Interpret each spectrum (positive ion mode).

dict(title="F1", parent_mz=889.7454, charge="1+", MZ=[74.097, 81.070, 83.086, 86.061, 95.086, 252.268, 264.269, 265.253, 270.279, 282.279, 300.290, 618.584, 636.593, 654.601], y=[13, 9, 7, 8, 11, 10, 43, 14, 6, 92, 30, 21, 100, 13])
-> Probably HexCer 44:1;O4, C50H97NO10, as [M+NH4]+. (p = 0.89). Retention 683 s.
Annotated peaks: 636.593: C40H78NO4+; 300.290: C18H38NO2+; 282.279: C18H36NO+; 265.253: C18H33O+; 264.269: C18H34N+; 95.086: C7H11+; 86.061: C4H8NO+; 83.086: C6H11+; 81.070: C6H9+; 74.097: C4H12N+

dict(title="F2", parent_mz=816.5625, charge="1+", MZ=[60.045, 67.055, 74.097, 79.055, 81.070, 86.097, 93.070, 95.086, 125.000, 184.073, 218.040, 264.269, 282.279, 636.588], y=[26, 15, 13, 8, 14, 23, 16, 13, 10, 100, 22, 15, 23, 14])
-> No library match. No confident formula. By mass alone: 95.086 C7H11+, 93.070 C7H9+, 86.097 C5H12N+, 81.070 C6H9+, 79.055 C6H7+, 74.097 C4H12N+, 67.055 C5H7+, 60.045 C2H6NO+. Retention 695 s.

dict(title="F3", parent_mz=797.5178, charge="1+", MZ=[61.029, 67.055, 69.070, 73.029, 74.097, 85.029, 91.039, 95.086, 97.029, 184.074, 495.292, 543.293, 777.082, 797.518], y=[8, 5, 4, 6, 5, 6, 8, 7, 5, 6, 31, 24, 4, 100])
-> Ion formula probably C45H74NaO10+. This ion alone may not settle the call. (p = 0.79). Retention 709 s.
Annotated peaks: 797.518: C45H74NaO10+ precursor; 543.293: C29H44NaO8+; 184.074: C9H12O4+•; 97.029: C5H5O2+; 95.086: C7H11+; 91.039: C3H7O3+; 85.029: C4H5O2+; 73.029: C3H5O2+; 69.070: C5H9+; 67.055: C5H7+; 61.029: C2H5O2+

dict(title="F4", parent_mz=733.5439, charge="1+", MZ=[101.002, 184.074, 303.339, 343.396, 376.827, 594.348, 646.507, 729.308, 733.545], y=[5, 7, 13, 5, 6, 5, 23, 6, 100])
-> Composition C38H78NaO11+; not identified further. This ion alone may not settle the call. Retention 712 s.

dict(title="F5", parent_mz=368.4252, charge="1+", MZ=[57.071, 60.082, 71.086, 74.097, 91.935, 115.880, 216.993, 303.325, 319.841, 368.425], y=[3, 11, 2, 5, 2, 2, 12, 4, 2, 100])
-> Ion formula probably C25H54N+. Retention 727 s.

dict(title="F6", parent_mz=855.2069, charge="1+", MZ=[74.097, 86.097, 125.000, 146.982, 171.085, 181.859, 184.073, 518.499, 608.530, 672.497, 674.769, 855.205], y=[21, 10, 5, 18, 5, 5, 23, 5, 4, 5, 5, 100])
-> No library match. No confident formula. By mass alone: 86.097 C5H12N+, 74.097 C4H12N+. Retention 758 s.

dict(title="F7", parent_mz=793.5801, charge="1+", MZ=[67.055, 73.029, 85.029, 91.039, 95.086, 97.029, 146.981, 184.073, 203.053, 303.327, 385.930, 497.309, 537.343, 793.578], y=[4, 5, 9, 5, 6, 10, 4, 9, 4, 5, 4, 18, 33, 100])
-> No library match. No confident formula. By mass alone: 97.029 C5H5O2+, 95.086 C7H11+, 91.039 C3H7O3+, 85.029 C4H5O2+, 73.029 C3H5O2+, 67.055 C5H7+. Retention 781 s.

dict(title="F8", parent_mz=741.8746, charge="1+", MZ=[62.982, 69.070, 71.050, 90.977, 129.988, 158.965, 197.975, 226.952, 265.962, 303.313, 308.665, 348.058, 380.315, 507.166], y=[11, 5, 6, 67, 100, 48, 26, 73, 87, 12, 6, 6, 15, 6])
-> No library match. No confident formula. By mass alone: 71.050 C4H7O+, 69.070 C5H9+. Retention 797 s.

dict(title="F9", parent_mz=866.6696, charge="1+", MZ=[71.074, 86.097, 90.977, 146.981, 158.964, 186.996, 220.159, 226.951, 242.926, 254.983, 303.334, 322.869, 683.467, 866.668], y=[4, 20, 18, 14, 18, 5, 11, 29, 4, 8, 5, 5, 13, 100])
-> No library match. No confident formula. By mass alone: 86.097 C5H12N+. Retention 837 s.

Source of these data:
Source given for the study: environmental samples
MS platform: Q Exactive HF
Study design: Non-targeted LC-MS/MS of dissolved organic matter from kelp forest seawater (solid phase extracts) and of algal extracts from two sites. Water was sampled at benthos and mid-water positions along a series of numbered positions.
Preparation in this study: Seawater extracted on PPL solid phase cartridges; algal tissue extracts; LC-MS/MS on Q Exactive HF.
Setting: kelp forest site 2
Material: algal tissue extract
Dataset: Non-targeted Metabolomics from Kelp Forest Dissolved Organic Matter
